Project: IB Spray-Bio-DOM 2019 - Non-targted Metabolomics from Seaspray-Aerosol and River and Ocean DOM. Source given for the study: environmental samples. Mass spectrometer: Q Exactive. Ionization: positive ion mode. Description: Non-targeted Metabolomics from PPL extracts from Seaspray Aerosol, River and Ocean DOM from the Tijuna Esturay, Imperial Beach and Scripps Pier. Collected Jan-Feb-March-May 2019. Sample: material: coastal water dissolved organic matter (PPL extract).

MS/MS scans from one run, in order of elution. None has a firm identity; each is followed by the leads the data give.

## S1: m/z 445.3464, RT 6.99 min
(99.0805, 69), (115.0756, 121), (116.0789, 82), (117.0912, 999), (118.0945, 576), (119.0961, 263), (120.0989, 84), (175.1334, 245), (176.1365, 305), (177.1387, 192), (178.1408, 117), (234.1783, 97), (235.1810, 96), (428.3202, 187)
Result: Mass differences fit NH3 to 428.3202. Small ions: 117.0912 C6H13O2+, 115.0756 C6H11O2+, 99.0805 C6H11O+. No confident formula. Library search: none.

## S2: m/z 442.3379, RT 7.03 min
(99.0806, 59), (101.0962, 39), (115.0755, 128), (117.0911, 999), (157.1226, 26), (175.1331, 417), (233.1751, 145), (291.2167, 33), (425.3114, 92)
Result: Tentatively PPG (7), CC(O)COC(C)COC(C)COC(C)COC(C)COC(C)COC(C)CO (C21H44O8, [M+NH4]+). Likely class: Organooxygen compounds. (p = 0.67).
Chance of each structure for C21H44O8 [M+NH4]+: 0.67 PPG (7), CC(O)COC(C)COC(C)COC(C)COC(C)COC(C)COC(C)CO; 0.04 CC(O)COCC(C)OCC(C)OCC(C)OCC(C)OCC(C)OCC(C)O; 0.29 other
Assigned peaks: 99.0806 C6H11O+; 115.0755 C6H11O2+; 117.0911 C6H13O2+; 175.1331 C9H19O3+; 233.1751 C12H25O4+; 425.3114 C21H45O8+ loss of NH3

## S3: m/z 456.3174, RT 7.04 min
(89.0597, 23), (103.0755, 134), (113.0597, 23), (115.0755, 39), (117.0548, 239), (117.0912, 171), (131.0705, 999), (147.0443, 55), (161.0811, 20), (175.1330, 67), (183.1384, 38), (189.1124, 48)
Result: C21H46NO9+; most likely C21H42O9 as [M+NH4]+. No structure assigned. (p = 0.89).
Assigned peaks: 103.0755 C5H11O2+; 117.0548 C5H9O3+; 117.0912 C6H13O2+; 131.0705 C6H11O3+; 147.0443 C9H7O2+; 175.1330 C9H19O3+; 189.1124 C9H17O4+

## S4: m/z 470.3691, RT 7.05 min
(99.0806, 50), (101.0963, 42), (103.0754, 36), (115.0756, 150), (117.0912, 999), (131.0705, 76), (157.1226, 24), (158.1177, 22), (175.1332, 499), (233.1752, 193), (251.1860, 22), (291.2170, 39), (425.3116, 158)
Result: C23H52NO8+; most likely C23H48O8 as [M+NH4]+. No structure assigned. This scan alone may not settle the call. (p = 0.78).
Chance of each structure for C23H48O8 [M+NH4]+: 0.17 CCOC(C)COC(C)COC(C)COC(C)COC(C)COC(C)COC(C)CO; 0.16 CCOCC(C)OCC(C)OCC(C)OCC(C)OCC(C)OCC(C)OCC(C)O; 0.67 other
Assigned peaks: 99.0806 C6H11O+; 101.0963 C6H13O+; 115.0756 C6H11O2+; 117.0912 C6H13O2+; 131.0705 C6H11O3+; 175.1332 C9H19O3+; 233.1752 C12H25O4+; 425.3116 C21H45O8+ loss of C2H7N

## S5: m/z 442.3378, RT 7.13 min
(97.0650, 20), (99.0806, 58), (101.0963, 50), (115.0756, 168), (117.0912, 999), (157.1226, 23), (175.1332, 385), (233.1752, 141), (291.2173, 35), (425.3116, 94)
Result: Tentatively PPG (7), CC(O)COC(C)COC(C)COC(C)COC(C)COC(C)COC(C)CO (C21H44O8, [M+NH4]+). Likely class: Organooxygen compounds. (p = 0.67).
Chance of each structure for C21H44O8 [M+NH4]+: 0.67 PPG (7), CC(O)COC(C)COC(C)COC(C)COC(C)COC(C)COC(C)CO; 0.04 CC(O)COCC(C)OCC(C)OCC(C)OCC(C)OCC(C)OCC(C)O; 0.29 other
Assigned peaks: 99.0806 C6H11O+; 101.0963 C6H13O+; 115.0756 C6H11O2+; 117.0912 C6H13O2+; 175.1332 C9H19O3+; 233.1752 C12H25O4+; 425.3116 C21H45O8+ loss of NH3

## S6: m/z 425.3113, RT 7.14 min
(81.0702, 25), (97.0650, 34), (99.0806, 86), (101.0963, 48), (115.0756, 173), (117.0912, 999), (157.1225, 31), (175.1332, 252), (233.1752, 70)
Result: Tentatively PPG (7), CC(O)COC(C)COC(C)COC(C)COC(C)COC(C)COC(C)CO (C21H44O8, [M+H]+). Likely class: Organooxygen compounds. (p = 0.57).
Chance of each structure for C21H44O8 [M+H]+: 0.57 PPG (7), CC(O)COC(C)COC(C)COC(C)COC(C)COC(C)COC(C)CO; 0.07 CC(O)COCC(C)OCC(C)OCC(C)OCC(C)OCC(C)OCC(C)O; 0.06 OCCCOCCCOCCCOCCCOCCCOCCCOCCCO; 0.30 other
Assigned peaks: 99.0806 C6H11O+; 101.0963 C6H13O+; 115.0756 C6H11O2+; 117.0912 C6H13O2+; 175.1332 C9H19O3+; 233.1752 C12H25O4+

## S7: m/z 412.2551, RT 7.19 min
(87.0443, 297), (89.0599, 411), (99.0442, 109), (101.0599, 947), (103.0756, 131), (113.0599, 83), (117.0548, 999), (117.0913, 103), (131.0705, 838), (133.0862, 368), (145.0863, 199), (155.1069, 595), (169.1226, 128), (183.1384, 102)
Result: C18H38NO9+; most likely C18H34O9 as [M+NH4]+. No structure assigned. (p = 0.74).
Chance of each structure for C18H34O9 [M+NH4]+: 0.12 C=CCOCCOCCOCCOCCOCCOCCOCC(=O)OC; 0.04 C=CCOCCOCCOCCOCCOCCOCCOCCC(=O)O; 0.84 other
Assigned peaks: 87.0443 C4H7O2+; 89.0599 C4H9O2+; 99.0442 C5H7O2+; 101.0599 C5H9O2+; 103.0756 C5H11O2+; 113.0599 C6H9O2+; 117.0548 C5H9O3+; 117.0913 C6H13O2+; 131.0705 C6H11O3+; 145.0863 C7H13O3+; 155.1069 C9H15O2+; 169.1226 C10H17O2+; 183.1384 C11H19O2+

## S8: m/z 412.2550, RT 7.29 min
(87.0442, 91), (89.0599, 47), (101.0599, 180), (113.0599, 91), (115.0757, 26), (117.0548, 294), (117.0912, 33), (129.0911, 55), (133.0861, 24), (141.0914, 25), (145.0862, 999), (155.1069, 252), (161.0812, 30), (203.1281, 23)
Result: Tentative composition C18H38NO9+. (p = 0.59).
Assigned peaks: 87.0442 C4H7O2+; 89.0599 C4H9O2+; 101.0599 C5H9O2+; 113.0599 C6H9O2+; 117.0548 C5H9O3+; 129.0911 C7H13O2+; 145.0862 C7H13O3+; 155.1069 C9H15O2+

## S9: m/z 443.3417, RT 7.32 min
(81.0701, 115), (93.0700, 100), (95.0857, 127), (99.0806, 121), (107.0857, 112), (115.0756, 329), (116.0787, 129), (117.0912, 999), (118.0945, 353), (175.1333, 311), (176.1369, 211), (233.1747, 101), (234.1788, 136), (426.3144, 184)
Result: Mass differences fit NH3 to 426.3144. Small ions: 117.0912 C6H13O2+, 115.0756 C6H11O2+, 107.0857 C8H11+, 99.0806 C6H11O+, 95.0857 C7H11+, 93.0700 C7H9+, 81.0701 C6H9+. No confident formula. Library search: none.

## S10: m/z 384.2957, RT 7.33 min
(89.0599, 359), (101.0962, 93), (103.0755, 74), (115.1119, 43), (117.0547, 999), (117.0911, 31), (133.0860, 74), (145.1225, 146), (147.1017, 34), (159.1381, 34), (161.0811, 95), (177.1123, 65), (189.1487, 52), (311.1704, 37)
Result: C18H42NO7+; most likely C18H38O7 as [M+NH4]+. No structure assigned. Likely class: Organooxygen compounds. (p = 0.86).
Chance of each structure for C18H38O7 [M+NH4]+: 0.18 CCCCOCCOCCOCCOCCOCCOCCOCC; 0.82 other
Assigned peaks: 89.0599 C4H9O2+; 101.0962 C6H13O+; 103.0755 C5H11O2+; 115.1119 C7H15O+; 117.0547 C5H9O3+; 145.1225 C8H17O2+; 161.0811 C7H13O4+; 177.1123 C8H17O4+; 189.1487 C10H21O3+

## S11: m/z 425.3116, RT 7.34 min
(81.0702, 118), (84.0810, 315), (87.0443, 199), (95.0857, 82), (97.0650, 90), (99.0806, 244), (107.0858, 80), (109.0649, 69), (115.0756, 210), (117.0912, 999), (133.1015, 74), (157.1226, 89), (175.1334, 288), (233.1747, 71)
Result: Small ions: 157.1226 C9H17O2+, 117.0912 C6H13O2+, 115.0756 C6H11O2+, 109.0649 C7H9O+, 107.0858 C8H11+, 99.0806 C6H11O+, 97.0650 C6H9O+, 95.0857 C7H11+, 87.0443 C4H7O2+, 84.0810 C5H10N+, 81.0702 C6H9+. No confident formula. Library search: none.

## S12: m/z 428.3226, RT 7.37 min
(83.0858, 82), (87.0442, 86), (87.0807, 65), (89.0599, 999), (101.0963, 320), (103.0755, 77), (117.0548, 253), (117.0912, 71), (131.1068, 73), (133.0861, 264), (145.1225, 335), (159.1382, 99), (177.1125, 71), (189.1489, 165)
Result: C20H46NO8+; most likely C20H42O8 as [M+NH4]+. No structure assigned. Likely class: Organooxygen compounds. (p = 0.90).
Assigned peaks: 83.0858 C6H11+; 87.0442 C4H7O2+; 87.0807 C5H11O+; 89.0599 C4H9O2+; 101.0963 C6H13O+; 103.0755 C5H11O2+; 117.0548 C5H9O3+; 117.0912 C6H13O2+; 131.1068 C7H15O2+; 145.1225 C8H17O2+; 159.1382 C9H19O2+; 177.1125 C8H17O4+; 189.1489 C10H21O3+

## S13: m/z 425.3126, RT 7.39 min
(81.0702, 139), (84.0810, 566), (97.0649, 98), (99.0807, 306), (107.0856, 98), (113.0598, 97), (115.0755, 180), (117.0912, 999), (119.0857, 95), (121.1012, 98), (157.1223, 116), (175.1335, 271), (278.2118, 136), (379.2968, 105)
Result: Formula candidates: C22H41N4O4+, score 0.60. Top candidate: [M+H]+ of C22H40N4O4. Under C22H41N4O4+: main product ions: 278.2118 C17H28NO2+, 175.1335 C9H19O3+, 157.1223 C9H17O2+, 121.1012 C9H13+, 119.0857 C9H11+, 117.0912 C6H13O2+, 115.0755 C6H11O2+, 113.0598 C6H9O2+, 107.0856 C8H11+, 99.0807 C6H11O+, 97.0649 C6H9O+, 84.0810 C5H10N+, 81.0702 C6H9+. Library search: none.

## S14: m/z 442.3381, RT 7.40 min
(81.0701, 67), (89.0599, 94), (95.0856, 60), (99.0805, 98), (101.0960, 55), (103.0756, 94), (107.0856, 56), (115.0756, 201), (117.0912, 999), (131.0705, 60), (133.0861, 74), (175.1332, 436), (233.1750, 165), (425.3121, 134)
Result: Tentatively PPG (7), CC(O)COC(C)COC(C)COC(C)COC(C)COC(C)COC(C)CO (C21H44O8, [M+NH4]+). Likely class: Organooxygen compounds. (p = 0.63).
Chance of each structure for C21H44O8 [M+NH4]+: 0.63 PPG (7), CC(O)COC(C)COC(C)COC(C)COC(C)COC(C)COC(C)CO; 0.04 CC(O)COCC(C)OCC(C)OCC(C)OCC(C)OCC(C)OCC(C)O; 0.33 other
Assigned peaks: 81.0701 C6H9+; 89.0599 C4H9O2+; 95.0856 C7H11+; 99.0805 C6H11O+; 101.0960 C6H13O+; 103.0756 C5H11O2+; 107.0856 C8H11+; 115.0756 C6H11O2+; 117.0912 C6H13O2+; 131.0705 C6H11O3+; 175.1332 C9H19O3+; 233.1750 C12H25O4+; 425.3121 C21H45O8+ loss of NH3

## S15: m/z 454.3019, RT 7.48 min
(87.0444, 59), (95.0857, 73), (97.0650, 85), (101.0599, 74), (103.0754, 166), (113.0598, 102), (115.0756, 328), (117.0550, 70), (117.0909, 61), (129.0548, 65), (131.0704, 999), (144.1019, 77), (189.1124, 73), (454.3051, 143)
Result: C21H44NO9+; most likely C21H40O9 as [M+NH4]+. No structure assigned. This scan alone may not settle the call. (p = 0.88).
Assigned peaks: 87.0444 C4H7O2+; 95.0857 C7H11+; 97.0650 C6H9O+; 101.0599 C5H9O2+; 103.0754 C5H11O2+; 113.0598 C6H9O2+; 115.0756 C6H11O2+; 117.0550 C5H9O3+; 117.0909 C6H13O2+; 129.0548 C6H9O3+; 131.0704 C6H11O3+; 189.1124 C9H17O4+; 454.3051 C21H44NO9+ precursor

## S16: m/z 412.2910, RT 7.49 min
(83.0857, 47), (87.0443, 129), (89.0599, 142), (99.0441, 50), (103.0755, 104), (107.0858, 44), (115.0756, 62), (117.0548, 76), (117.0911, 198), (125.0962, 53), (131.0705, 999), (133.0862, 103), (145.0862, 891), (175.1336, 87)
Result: C19H42NO8+; most likely C19H38O8 as [M+NH4]+. No structure assigned. (p = 0.82).
Chance of each structure for C19H38O8 [M+NH4]+: 0.46 CCCCOCCOCCOCCOCCOCCOCCC(=O)OCC; 0.04 CCC(C)COCCOCCOCCOCCOCCOCCC(=O)OC; 0.50 other
Assigned peaks: 83.0857 C6H11+; 87.0443 C4H7O2+; 89.0599 C4H9O2+; 99.0441 C5H7O2+; 103.0755 C5H11O2+; 107.0858 C8H11+; 115.0756 C6H11O2+; 117.0548 C5H9O3+; 117.0911 C6H13O2+; 125.0962 C8H13O+; 131.0705 C6H11O3+; 145.0862 C7H13O3+; 175.1336 C9H19O3+

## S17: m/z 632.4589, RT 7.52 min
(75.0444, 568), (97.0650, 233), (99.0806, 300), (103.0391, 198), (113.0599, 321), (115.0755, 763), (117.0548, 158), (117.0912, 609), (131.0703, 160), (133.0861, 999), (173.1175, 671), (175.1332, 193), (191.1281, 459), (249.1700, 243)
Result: [M+NH4]+ of C30H62O12; a weak lead is CC(O)COC(C)COC(C)COC(COCC(C)OCC(C)OC(C)CO)COCC(C)OCC(C)OC(C)CO or something close to it. (p = 0.51).
Assigned peaks: 75.0444 C3H7O2+; 97.0650 C6H9O+; 99.0806 C6H11O+; 103.0391 C4H7O3+; 113.0599 C6H9O2+; 115.0755 C6H11O2+; 117.0548 C5H9O3+; 117.0912 C6H13O2+; 131.0703 C6H11O3+; 173.1175 C9H17O3+; 175.1332 C9H19O3+; 191.1281 C9H19O4+; 249.1700 C12H25O5+

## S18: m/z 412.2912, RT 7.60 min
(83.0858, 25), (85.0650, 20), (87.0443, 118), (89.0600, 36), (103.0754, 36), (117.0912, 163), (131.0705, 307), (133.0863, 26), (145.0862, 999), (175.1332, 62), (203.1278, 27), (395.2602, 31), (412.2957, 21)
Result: C19H42NO8+; most likely C19H38O8 as [M+NH4]+. No structure assigned. (p = 0.84).
Chance of each structure for C19H38O8 [M+NH4]+: 0.46 CCCCOCCOCCOCCOCCOCCOCCC(=O)OCC; 0.04 CCC(C)COCCOCCOCCOCCOCCOCCC(=O)OC; 0.50 other
Assigned peaks: 87.0443 C4H7O2+; 117.0912 C6H13O2+; 131.0705 C6H11O3+; 145.0862 C7H13O3+; 175.1332 C9H19O3+; 412.2957 C19H42NO8+ precursor

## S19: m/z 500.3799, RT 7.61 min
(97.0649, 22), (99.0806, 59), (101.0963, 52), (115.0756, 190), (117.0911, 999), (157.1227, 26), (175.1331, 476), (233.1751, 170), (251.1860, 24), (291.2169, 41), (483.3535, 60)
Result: [M+NH4]+ of C24H50O9, probably PPG (8), CC(O)COC(C)COC(C)COC(C)COC(C)COC(C)COC(C)COC(C)CO. (p = 0.77).
Chance of each structure for C24H50O9 [M+NH4]+: 0.77 PPG (8), CC(O)COC(C)COC(C)COC(C)COC(C)COC(C)COC(C)COC(C)CO; 0.05 OCCCOCCCOCCCOCCCOCCCOCCCOCCCOCCCO; 0.04 CC(O)COC(C)COC(C)COC(C)COCC(C)OCC(C)OCC(C)OCC(C)O; 0.14 other
Assigned peaks: 99.0806 C6H11O+; 101.0963 C6H13O+; 115.0756 C6H11O2+; 117.0911 C6H13O2+; 175.1331 C9H19O3+; 233.1751 C12H25O4+; 483.3535 C24H51O9+ loss of NH3

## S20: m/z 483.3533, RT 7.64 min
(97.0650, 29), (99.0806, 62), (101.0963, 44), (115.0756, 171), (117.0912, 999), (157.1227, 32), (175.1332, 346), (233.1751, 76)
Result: Tentatively PPG (8), CC(O)COC(C)COC(C)COC(C)COC(C)COC(C)COC(C)COC(C)CO (C24H50O9, [M+H]+). (p = 0.63).
Chance of each structure for C24H50O9 [M+H]+: 0.63 PPG (8), CC(O)COC(C)COC(C)COC(C)COC(C)COC(C)COC(C)COC(C)CO; 0.06 CC(O)COC(C)COC(C)COC(C)COCC(C)OCC(C)OCC(C)OCC(C)O; 0.06 OCCCOCCCOCCCOCCCOCCCOCCCOCCCOCCCO; 0.25 other
Assigned peaks: 99.0806 C6H11O+; 101.0963 C6H13O+; 115.0756 C6H11O2+; 117.0912 C6H13O2+; 175.1332 C9H19O3+; 233.1751 C12H25O4+

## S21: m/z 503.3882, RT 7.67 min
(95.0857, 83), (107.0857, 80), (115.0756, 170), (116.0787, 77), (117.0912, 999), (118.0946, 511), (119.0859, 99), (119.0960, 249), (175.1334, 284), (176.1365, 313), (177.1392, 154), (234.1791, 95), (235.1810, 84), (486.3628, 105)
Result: Mass differences fit NH3 to 486.3628. Small ions: 119.0859 C9H11+, 117.0912 C6H13O2+, 115.0756 C6H11O2+, 107.0857 C8H11+, 95.0857 C7H11+. No confident formula. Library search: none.

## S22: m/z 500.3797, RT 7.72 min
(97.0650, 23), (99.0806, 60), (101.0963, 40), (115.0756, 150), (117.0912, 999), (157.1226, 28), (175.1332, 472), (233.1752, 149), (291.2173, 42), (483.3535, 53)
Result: [M+NH4]+ of C24H50O9, probably PPG (8), CC(O)COC(C)COC(C)COC(C)COC(C)COC(C)COC(C)COC(C)CO. Likely class: Organooxygen compounds. (p = 0.77).
Chance of each structure for C24H50O9 [M+NH4]+: 0.77 PPG (8), CC(O)COC(C)COC(C)COC(C)COC(C)COC(C)COC(C)COC(C)CO; 0.05 OCCCOCCCOCCCOCCCOCCCOCCCOCCCOCCCO; 0.04 CC(O)COC(C)COC(C)COC(C)COCC(C)OCC(C)OCC(C)OCC(C)O; 0.14 other
Assigned peaks: 99.0806 C6H11O+; 115.0756 C6H11O2+; 117.0912 C6H13O2+; 175.1332 C9H19O3+; 233.1752 C12H25O4+; 483.3535 C24H51O9+ loss of NH3

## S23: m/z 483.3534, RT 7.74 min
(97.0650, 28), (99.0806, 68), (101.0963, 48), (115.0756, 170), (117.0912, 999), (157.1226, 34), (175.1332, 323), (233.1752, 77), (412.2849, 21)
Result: Tentatively PPG (8), CC(O)COC(C)COC(C)COC(C)COC(C)COC(C)COC(C)COC(C)CO (C24H50O9, [M+H]+). Likely class: Organooxygen compounds. (p = 0.63).
Chance of each structure for C24H50O9 [M+H]+: 0.63 PPG (8), CC(O)COC(C)COC(C)COC(C)COC(C)COC(C)COC(C)COC(C)CO; 0.06 CC(O)COC(C)COC(C)COC(C)COCC(C)OCC(C)OCC(C)OCC(C)O; 0.06 OCCCOCCCOCCCOCCCOCCCOCCCOCCCOCCCO; 0.25 other
Assigned peaks: 99.0806 C6H11O+; 101.0963 C6H13O+; 115.0756 C6H11O2+; 117.0912 C6H13O2+; 175.1332 C9H19O3+; 233.1752 C12H25O4+

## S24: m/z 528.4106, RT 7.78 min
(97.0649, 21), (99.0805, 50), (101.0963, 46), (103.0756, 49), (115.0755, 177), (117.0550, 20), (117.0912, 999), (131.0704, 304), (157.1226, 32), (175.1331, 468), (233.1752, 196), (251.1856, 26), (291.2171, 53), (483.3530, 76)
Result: C26H58NO9+; most likely C26H54O9 as [M+NH4]+. No structure assigned. (p = 0.87).
Chance of each structure for C26H54O9 [M+NH4]+: 0.24 CCOCC(C)OCC(C)OCC(C)OCC(C)OCC(C)OCC(C)OCC(C)OCC(C)O; 0.15 CCOC(C)COC(C)COC(C)COC(C)COC(C)COC(C)COC(C)COC(C)CO; 0.61 other
Assigned peaks: 99.0805 C6H11O+; 101.0963 C6H13O+; 103.0756 C5H11O2+; 115.0755 C6H11O2+; 117.0912 C6H13O2+; 131.0704 C6H11O3+; 175.1331 C9H19O3+; 233.1752 C12H25O4+; 483.3530 C24H51O9+ loss of C2H7N

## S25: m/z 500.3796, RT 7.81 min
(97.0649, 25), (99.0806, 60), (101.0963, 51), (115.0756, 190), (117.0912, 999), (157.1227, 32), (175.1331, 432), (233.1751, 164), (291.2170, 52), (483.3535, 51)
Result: [M+NH4]+ of C24H50O9, probably PPG (8), CC(O)COC(C)COC(C)COC(C)COC(C)COC(C)COC(C)COC(C)CO. Likely class: Organooxygen compounds. (p = 0.77).
Chance of each structure for C24H50O9 [M+NH4]+: 0.77 PPG (8), CC(O)COC(C)COC(C)COC(C)COC(C)COC(C)COC(C)COC(C)CO; 0.05 OCCCOCCCOCCCOCCCOCCCOCCCOCCCOCCCO; 0.04 CC(O)COC(C)COC(C)COC(C)COCC(C)OCC(C)OCC(C)OCC(C)O; 0.14 other
Assigned peaks: 99.0806 C6H11O+; 101.0963 C6H13O+; 115.0756 C6H11O2+; 117.0912 C6H13O2+; 175.1331 C9H19O3+; 233.1751 C12H25O4+; 483.3535 C24H51O9+ loss of NH3

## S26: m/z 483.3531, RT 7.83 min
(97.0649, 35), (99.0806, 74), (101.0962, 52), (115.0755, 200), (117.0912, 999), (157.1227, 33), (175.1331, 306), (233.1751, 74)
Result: Tentatively PPG (8), CC(O)COC(C)COC(C)COC(C)COC(C)COC(C)COC(C)COC(C)CO (C24H50O9, [M+H]+). Likely class: Organooxygen compounds. (p = 0.63).
Chance of each structure for C24H50O9 [M+H]+: 0.63 PPG (8), CC(O)COC(C)COC(C)COC(C)COC(C)COC(C)COC(C)COC(C)CO; 0.06 CC(O)COC(C)COC(C)COC(C)COCC(C)OCC(C)OCC(C)OCC(C)O; 0.06 OCCCOCCCOCCCOCCCOCCCOCCCOCCCOCCCO; 0.25 other
Assigned peaks: 99.0806 C6H11O+; 101.0962 C6H13O+; 115.0755 C6H11O2+; 117.0912 C6H13O2+; 175.1331 C9H19O3+; 233.1751 C12H25O4+

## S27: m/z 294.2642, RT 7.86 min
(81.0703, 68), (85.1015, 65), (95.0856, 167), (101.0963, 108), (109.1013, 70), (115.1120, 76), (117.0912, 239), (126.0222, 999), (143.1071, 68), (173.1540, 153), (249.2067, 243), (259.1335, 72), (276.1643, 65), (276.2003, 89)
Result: The ion is C15H36NO4+. This scan alone may not settle the call. Some main peaks are unassigned, so the spectrum may be mixed.

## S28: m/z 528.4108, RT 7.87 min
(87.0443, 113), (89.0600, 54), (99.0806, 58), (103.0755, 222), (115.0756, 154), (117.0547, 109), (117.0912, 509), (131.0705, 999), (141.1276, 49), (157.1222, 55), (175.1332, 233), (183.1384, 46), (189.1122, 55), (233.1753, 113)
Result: C26H58NO9+; most likely C26H54O9 as [M+NH4]+. No structure assigned. (p = 0.81).
Assigned peaks: 87.0443 C4H7O2+; 89.0600 C4H9O2+; 99.0806 C6H11O+; 103.0755 C5H11O2+; 115.0756 C6H11O2+; 117.0547 C5H9O3+; 117.0912 C6H13O2+; 131.0705 C6H11O3+; 141.1276 C9H17O+; 157.1222 C9H17O2+; 175.1332 C9H19O3+; 183.1384 C11H19O2+; 189.1122 C9H17O4+; 233.1753 C12H25O4+

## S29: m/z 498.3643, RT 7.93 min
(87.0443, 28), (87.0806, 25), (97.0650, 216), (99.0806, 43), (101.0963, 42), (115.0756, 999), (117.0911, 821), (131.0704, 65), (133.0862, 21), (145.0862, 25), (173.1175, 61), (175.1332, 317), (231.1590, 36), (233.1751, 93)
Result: C24H52NO9+; most likely C24H48O9 as [M+NH4]+. No structure assigned. (p = 0.76).
Assigned peaks: 97.0650 C6H9O+; 99.0806 C6H11O+; 101.0963 C6H13O+; 115.0756 C6H11O2+; 117.0911 C6H13O2+; 131.0704 C6H11O3+; 173.1175 C9H17O3+; 175.1332 C9H19O3+; 233.1751 C12H25O4+
